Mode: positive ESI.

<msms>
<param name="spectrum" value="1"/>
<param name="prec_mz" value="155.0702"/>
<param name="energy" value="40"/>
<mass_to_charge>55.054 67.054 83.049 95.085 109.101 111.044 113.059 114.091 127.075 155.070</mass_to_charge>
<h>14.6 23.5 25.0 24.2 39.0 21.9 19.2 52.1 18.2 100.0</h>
<ann>"C4H7+" "C5H7+ loss of C3H4O3" "C5H7O+ loss of C3H4O2" "" "" "C6H7O2+ loss of C2H4O" "C6H9O2+ loss of C2H2O" "" "C7H11O2+ loss of CO" "C8H11O3+ (precursor)"</ann>
</msms>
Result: The ion is C8H11O3+. The spectrum may be mixed. Retention 22.8 min.

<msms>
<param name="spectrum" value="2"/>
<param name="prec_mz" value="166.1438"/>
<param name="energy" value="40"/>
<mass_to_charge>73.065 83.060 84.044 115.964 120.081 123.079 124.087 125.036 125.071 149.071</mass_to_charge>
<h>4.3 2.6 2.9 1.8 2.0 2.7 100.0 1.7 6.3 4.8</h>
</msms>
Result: Best ion formula, uncertain: C7H20NO3+. This spectrum alone may not be enough to confirm it. Much of the strong signal is not assigned to this ion. The spectrum may be mixed. Retention 23.6 min.

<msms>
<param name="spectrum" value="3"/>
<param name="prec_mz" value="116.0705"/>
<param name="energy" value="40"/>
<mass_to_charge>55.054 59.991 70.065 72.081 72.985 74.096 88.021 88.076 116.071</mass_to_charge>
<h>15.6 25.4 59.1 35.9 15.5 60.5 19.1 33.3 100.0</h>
<ann>"C4H7+ loss of CH3NO2" "" "C4H8N+ loss of CH2O2" "C4H10N+ loss of CO2" "" "" "" "C4H10NO+ loss of CO" "C5H10NO2+ (precursor)"</ann>
</msms>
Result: Likely formula C5H9NO2 ([M+H]+, ion C5H10NO2+). Class: Carboxylic acids and derivatives. Retention 22.9 min.
Candidates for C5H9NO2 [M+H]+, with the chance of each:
  0.35 Proline, O=C(O)C1CCCN1
  0.65 other

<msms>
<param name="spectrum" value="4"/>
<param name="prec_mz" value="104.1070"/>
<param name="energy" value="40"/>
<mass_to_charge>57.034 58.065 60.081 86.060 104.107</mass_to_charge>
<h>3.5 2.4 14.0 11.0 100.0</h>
<ann>"C3H5O+ loss of C2H9N" "C3H8N+ loss of C2H6O" "C3H10N+ loss of C2H4O" "" "C5H14NO+ (precursor)"</ann>
</msms>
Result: Likely Choline, C[N+](C)(C)CCO or a close isomer (C5H14NO, [M]+). Class: Organonitrogen compounds. The spectrum may be mixed. Retention 23.0 min.
Candidates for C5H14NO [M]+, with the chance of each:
  0.45 Choline, C[N+](C)(C)CCO
  0.55 other

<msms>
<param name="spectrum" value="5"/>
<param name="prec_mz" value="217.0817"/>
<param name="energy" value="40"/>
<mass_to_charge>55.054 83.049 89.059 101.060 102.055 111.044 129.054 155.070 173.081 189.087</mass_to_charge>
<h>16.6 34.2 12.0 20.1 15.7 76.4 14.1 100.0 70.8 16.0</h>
<ann>"C4H7+" "C5H7O+" "C4H9O2+" "C5H9O2+" "C4H8NO2+" "C6H7O2+" "C6H9O3+ loss of C2H4N2O2" "" "" "C7H13N2O4+ loss of CO"</ann>
</msms>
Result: Likely formula C8H12N2O5 ([M+H]+, ion C8H13N2O5+). Class: Carboxylic acids and derivatives. The spectrum may be mixed. Retention 23.3 min.

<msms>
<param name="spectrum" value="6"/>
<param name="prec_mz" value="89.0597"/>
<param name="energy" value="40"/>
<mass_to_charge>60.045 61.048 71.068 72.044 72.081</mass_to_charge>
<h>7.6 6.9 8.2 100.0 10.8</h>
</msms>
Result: Best ion formula, uncertain: C4H9O2+. The spectrum may be mixed. Retention 23.1 min.

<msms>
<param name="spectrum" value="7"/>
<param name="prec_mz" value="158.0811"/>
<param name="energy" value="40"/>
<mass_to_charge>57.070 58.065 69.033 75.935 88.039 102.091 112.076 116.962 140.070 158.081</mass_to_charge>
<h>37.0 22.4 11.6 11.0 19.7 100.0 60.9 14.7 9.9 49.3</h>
<ann>"C4H9+" "C3H8N+" "C4H5O+ loss of C3H7NO2" "" "C3H6NO2+ loss of C4H6O" "C5H12NO+ loss of C2O2" "C6H10NO+ loss of CH2O2" "" "C7H10NO2+ loss of H2O" "C7H12NO3+ (precursor)"</ann>
</msms>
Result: Likely formula C7H11NO3 ([M+H]+, ion C7H12NO3+). The spectrum may be mixed. Retention 22.8 min.

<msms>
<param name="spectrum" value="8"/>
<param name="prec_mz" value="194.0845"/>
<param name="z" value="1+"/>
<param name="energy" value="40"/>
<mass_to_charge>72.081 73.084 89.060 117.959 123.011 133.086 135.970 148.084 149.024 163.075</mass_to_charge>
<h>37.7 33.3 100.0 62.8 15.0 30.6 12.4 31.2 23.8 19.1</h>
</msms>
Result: Best ion formula, uncertain: C7H16NO3S+. Much of the strong signal is not assigned to this ion. Retention 22.8 min.

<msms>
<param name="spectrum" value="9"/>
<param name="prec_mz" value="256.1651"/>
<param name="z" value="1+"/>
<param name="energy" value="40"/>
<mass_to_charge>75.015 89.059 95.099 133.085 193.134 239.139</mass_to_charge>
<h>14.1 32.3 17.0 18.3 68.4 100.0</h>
<ann>"" "" "" "" "C11H17N2O+ loss of CH5NO2" "C12H19N2O3+ loss of NH3"</ann>
</msms>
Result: Likely formula C12H18N2O3 ([M+NH4]+, ion C12H22N3O3+). This scan alone may not settle the call. Retention 23.3 min.

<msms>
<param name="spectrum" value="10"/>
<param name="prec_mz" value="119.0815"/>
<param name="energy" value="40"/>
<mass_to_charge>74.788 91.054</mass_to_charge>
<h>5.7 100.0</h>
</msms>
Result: The ion is C4H11N2O2+. Another ion of the same compound would help confirm this. Much of the strong signal is not assigned to this ion. Retention 23.2 min.

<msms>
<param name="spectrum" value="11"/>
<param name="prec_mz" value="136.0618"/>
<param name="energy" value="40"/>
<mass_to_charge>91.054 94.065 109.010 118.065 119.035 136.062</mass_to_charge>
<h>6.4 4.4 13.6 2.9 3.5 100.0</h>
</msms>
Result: The ion is C5H6N5+. This scan alone may not settle the call. The spectrum may be mixed. Retention 23.4 min.

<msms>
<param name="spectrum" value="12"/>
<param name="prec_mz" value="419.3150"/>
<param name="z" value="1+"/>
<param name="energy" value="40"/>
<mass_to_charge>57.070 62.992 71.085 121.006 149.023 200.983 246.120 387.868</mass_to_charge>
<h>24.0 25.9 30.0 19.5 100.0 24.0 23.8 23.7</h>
<ann>"C4H9+" "" "C5H11+" "" "C8H5O3+" "" "" ""</ann>
</msms>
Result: [M+H]+ of C26H42O4; a weak lead is Diisononyl phthalate, CC(C)CCCCCCOC(=O)c1ccccc1C(=O)OCCCCCCC(C)C or something close to it. Retention 23.0 min.
Candidates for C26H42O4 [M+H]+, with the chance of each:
  0.52 Diisononyl phthalate, CC(C)CCCCCCOC(=O)c1ccccc1C(=O)OCCCCCCC(C)C
  0.05 Octyl decyl phthalate, CCCCCCCCCCOC(=O)c1ccccc1C(=O)OCCCCCCCC
  0.04 bis(4,5-dimethylheptyl) benzene-1,2-dicarboxylate, CCC(C)C(C)CCCOC(=O)c1ccccc1C(=O)OCCCC(C)C(C)CC
  0.39 other

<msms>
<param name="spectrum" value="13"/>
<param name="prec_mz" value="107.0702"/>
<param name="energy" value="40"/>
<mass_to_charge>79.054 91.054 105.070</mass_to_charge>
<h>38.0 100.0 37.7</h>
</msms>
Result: Likely formula C4H10O3 ([M+H]+, ion C4H11O3+). Much of the strong signal is not assigned to this ion. Retention 23.4 min.

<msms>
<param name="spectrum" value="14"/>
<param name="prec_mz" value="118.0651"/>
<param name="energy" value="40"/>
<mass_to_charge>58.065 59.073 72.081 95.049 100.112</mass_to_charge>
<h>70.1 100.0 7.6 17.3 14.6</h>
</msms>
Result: The ion is C8H8N+. The spectrum may be mixed. Retention 23.5 min.

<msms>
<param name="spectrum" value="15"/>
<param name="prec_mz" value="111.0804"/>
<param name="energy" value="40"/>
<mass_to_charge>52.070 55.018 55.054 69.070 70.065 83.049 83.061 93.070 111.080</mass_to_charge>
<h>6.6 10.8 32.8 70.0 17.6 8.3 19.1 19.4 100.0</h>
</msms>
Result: Losses from the precursor: C2H2O to 69.070. Fragments with one fitting formula: 93.070 C7H9+, 83.061 C4H7N2+, 83.049 C5H7O+, 70.065 C4H8N+, 69.070 C5H9+, 55.054 C4H7+, 55.018 C3H3O+. Commonly read as 70.065 (proline immonium), though other structures fit. The spectrum may be mixed. Retention 23.4 min.

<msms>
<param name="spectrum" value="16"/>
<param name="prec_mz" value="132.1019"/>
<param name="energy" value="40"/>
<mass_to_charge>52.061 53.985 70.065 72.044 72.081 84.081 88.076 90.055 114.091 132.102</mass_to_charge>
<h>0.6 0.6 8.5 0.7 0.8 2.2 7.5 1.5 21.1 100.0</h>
<ann>"" "" "C4H8N+ loss of C2H6O2" "" "" "C5H10N+ loss of CH4O2" "C4H10NO+ loss of C2H4O" "C3H8NO2+ loss of C3H6" "C6H12NO+ loss of H2O" "C6H14NO2+ (precursor)"</ann>
</msms>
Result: [M+H]+ of C6H13NO2; a weak lead is 4-(2-Hydroxyethyl)morpholine, OCCN1CCOCC1 or something close to it. Retention 22.7 min.
Candidates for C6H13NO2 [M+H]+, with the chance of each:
  0.54 4-(2-Hydroxyethyl)morpholine, OCCN1CCOCC1
  0.46 other

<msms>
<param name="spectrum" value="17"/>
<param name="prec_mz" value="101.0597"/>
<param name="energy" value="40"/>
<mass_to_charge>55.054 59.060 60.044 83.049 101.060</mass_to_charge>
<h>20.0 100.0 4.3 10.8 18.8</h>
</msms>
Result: The ion is C5H9O2+. This scan alone may not settle the call. Much of the strong signal is not assigned to this ion. The spectrum may be mixed. Retention 23.5 min.

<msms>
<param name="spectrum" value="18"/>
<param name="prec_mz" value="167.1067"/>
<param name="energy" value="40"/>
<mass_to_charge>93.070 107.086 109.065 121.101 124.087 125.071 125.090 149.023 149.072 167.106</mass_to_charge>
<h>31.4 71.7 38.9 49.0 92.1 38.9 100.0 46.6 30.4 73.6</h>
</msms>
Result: The ion is C10H15O2+. The spectrum may be mixed. Retention 23.5 min.

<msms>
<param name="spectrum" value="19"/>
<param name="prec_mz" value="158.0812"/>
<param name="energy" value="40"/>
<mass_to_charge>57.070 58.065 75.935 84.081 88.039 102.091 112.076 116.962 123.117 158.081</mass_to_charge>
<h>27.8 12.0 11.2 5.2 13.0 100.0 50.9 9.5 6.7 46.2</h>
<ann>"C4H9+" "C3H8N+" "" "C5H10N+ loss of C2H2O3" "C3H6NO2+ loss of C4H6O" "C5H12NO+ loss of C2O2" "C6H10NO+ loss of CH2O2" "" "" "C7H12NO3+ (precursor)"</ann>
</msms>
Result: Likely formula C7H11NO3 ([M+H]+, ion C7H12NO3+). The spectrum may be mixed. Retention 23.6 min.

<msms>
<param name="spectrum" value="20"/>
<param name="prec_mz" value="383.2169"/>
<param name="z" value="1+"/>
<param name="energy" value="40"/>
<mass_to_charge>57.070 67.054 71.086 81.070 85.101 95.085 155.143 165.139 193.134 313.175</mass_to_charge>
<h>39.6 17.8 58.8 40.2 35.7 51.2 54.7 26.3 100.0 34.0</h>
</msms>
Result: Formula candidates: C19H31N2O6+, score 0.90. If right, neutral C19H30N2O6, [M+H]+. If C19H31N2O6+: assigned ions: 313.175 C15H25N2O5+, 193.134 C11H17N2O+, 165.139 C10H17N2+, 155.143 C10H19O+, 95.085 C7H11+, 85.101 C6H13+, 81.070 C6H9+, 71.086 C5H11+, 67.054 C5H7+, 57.070 C4H9+. The spectrum may be mixed. Retention 22.9 min.

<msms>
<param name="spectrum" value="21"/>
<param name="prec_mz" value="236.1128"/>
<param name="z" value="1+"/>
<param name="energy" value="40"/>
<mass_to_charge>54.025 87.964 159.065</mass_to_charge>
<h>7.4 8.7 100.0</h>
<ann>"" "" "C7H11O4+ loss of C2H7NO2"</ann>
</msms>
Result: [M+NH4]+ of C9H14O6; a weak lead is triacetin, CC(=O)OCC(COC(C)=O)OC(C)=O or something close to it. Retention 23.6 min.
Candidates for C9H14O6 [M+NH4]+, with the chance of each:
  0.48 triacetin, CC(=O)OCC(COC(C)=O)OC(C)=O
  0.04 dimethyl 3-acetyloxypentanedioate, COC(=O)CC(CC(=O)OC)OC(C)=O
  0.48 other

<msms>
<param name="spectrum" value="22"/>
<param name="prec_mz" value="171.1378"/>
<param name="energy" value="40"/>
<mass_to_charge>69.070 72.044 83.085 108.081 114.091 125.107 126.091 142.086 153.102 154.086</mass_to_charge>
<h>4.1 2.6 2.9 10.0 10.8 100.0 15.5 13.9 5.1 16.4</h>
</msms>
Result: Best ion formula, uncertain: C10H19O2+. The spectrum may be mixed. Retention 23.0 min.

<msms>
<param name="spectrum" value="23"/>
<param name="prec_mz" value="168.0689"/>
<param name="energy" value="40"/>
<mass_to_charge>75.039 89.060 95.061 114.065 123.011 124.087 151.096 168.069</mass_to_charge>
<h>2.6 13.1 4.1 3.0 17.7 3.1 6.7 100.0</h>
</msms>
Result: Losses from the precursor: C2H7N to 123.011. Fragments with one fitting formula: 89.060 C4H9O2+. Commonly read as 89.060 (polyethylene glycol unit), though other structures fit. The spectrum may be mixed. Retention 23.5 min.

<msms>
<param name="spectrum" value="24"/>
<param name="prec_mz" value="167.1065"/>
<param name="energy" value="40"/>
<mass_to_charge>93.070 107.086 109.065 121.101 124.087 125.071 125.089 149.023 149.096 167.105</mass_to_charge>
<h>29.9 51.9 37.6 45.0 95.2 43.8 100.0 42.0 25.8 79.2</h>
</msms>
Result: The ion is C10H15O2+. The spectrum may be mixed. Retention 22.7 min.

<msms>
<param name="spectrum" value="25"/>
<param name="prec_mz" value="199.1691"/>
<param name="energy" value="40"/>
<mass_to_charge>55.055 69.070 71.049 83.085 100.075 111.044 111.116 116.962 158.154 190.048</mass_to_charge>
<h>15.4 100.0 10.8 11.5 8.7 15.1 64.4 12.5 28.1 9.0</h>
<ann>"C4H7+" "C5H9+" "C4H7O+" "C6H11+" "" "" "C8H15+ loss of C4H8O2" "" "" ""</ann>
</msms>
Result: The ion is C12H23O2+. This scan alone may not settle the call. Retention 23.1 min.

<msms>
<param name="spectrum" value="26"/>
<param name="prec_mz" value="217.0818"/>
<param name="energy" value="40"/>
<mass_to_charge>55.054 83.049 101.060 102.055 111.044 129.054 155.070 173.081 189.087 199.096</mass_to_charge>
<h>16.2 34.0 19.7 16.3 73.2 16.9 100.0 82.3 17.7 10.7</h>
<ann>"C4H7+" "C5H7O+" "C5H9O2+" "C4H8NO2+" "C6H7O2+" "C6H9O3+ loss of C2H4N2O2" "" "" "C7H13N2O4+ loss of CO" ""</ann>
</msms>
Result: Likely formula C8H12N2O5 ([M+H]+, ion C8H13N2O5+). Class: Carboxylic acids and derivatives. The spectrum may be mixed. Retention 22.8 min.

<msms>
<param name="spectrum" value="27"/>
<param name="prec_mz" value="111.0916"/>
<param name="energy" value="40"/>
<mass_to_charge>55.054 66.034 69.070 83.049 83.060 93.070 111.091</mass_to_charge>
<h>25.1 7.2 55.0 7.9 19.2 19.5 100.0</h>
<ann>"C4H7+ loss of C2H4N2" "C4H4N+ loss of C2H7N" "C5H9+ loss of CH2N2" "" "C4H7N2+ loss of C2H4" "" "C6H11N2+ (precursor)"</ann>
</msms>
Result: The ion is C6H11N2+. This scan alone may not settle the call. The spectrum may be mixed. Retention 22.7 min.

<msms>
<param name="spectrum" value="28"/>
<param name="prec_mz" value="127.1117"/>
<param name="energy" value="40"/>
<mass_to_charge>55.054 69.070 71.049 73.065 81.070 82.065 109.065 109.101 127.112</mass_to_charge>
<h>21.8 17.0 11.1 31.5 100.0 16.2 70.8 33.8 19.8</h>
<ann>"C4H7+ loss of C4H8O" "C5H9+ loss of C3H6O" "C4H7O+ loss of C4H8" "C4H9O+ loss of C4H6" "C6H9+ loss of C2H6O" "" "" "C8H13+ loss of H2O" "C8H15O+ (precursor)"</ann>
</msms>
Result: Likely formula C8H14O ([M+H]+, ion C8H15O+). Retention 22.7 min.

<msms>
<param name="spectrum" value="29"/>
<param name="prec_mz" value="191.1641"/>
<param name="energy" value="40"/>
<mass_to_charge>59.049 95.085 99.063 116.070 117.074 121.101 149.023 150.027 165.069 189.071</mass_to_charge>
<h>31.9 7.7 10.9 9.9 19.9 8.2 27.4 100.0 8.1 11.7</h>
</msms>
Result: Best ion formula, uncertain: C10H23O3+. This spectrum alone may not be enough to confirm it. The spectrum may be mixed. Retention 22.9 min.

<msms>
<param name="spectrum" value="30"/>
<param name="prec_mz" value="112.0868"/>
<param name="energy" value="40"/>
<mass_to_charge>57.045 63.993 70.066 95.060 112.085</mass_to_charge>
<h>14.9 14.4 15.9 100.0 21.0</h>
<ann>"C2H5N2+ loss of C3H5N" "" "C4H8N+ loss of CH2N2" "C5H7N2+ loss of NH3" ""</ann>
</msms>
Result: Likely formula C5H9N3 ([M+H]+, ion C5H10N3+). Retention 23.1 min.
Candidates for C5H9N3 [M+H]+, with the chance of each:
  0.30 Betazole, NCCc1ccn[nH]1
  0.70 other

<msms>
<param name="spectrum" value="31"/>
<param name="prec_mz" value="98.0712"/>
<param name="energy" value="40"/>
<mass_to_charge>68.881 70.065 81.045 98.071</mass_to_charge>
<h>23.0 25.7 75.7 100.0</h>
<ann>"" "" "C4H5N2+ loss of NH3" "C4H8N3+ (precursor)"</ann>
</msms>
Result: Likely formula C4H7N3 ([M+H]+, ion C4H8N3+). Retention 23.4 min.

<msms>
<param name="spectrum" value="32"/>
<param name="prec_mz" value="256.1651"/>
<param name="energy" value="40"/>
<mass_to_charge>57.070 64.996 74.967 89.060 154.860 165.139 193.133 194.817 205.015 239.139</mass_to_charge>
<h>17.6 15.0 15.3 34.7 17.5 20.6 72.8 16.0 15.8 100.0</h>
<ann>"C4H9+" "" "" "" "" "C10H17N2+ loss of C2H5NO3" "C11H17N2O+ loss of CH5NO2" "" "" "C12H19N2O3+ loss of NH3"</ann>
</msms>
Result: Likely formula C12H18N2O3 ([M+NH4]+, ion C12H22N3O3+). This scan alone may not settle the call. Retention 22.9 min.

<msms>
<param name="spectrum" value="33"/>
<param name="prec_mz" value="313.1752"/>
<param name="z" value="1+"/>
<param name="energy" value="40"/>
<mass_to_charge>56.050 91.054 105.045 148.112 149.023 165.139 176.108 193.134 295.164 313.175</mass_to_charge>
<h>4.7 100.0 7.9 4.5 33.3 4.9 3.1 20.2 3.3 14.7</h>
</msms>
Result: Formula candidates: C15H25N2O5+, score 0.93. If right, neutral C15H24N2O5, [M+H]+. If C15H25N2O5+: fragments: 193.134 C11H17N2O+, 165.139 C10H17N2+, 149.023 C8H5O3+, 148.112 C10H14N+, 105.045 C6H5N2+, 91.054 C7H7+, 56.050 C3H6N+. The spectrum may be mixed. Retention 23.7 min.

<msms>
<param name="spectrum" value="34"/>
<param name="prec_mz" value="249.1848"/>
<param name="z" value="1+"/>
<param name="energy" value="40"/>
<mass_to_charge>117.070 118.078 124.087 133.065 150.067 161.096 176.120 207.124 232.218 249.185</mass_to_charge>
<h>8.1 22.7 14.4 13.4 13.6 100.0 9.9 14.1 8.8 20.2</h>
<ann>"C9H9+" "C9H10+•" "" "C9H9O+" "C9H10O2+•" "C11H13O+ loss of C5H12O" "" "" "" "C16H25O2+ (precursor)"</ann>
</msms>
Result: Likely formula C16H24O2 ([M+H]+, ion C16H25O2+). Retention 23.5 min.

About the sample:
Mass spectrometer: Thermo Q Exactive HF-X Orbitrap
Sample metadata: run type: pooled QC; method: data-dependent MS/MS, positive mode; chromatography: HILIC; SeQuant ZIC- pHILIC (150 x 2.1mm,5um); material: Brain
Dataset: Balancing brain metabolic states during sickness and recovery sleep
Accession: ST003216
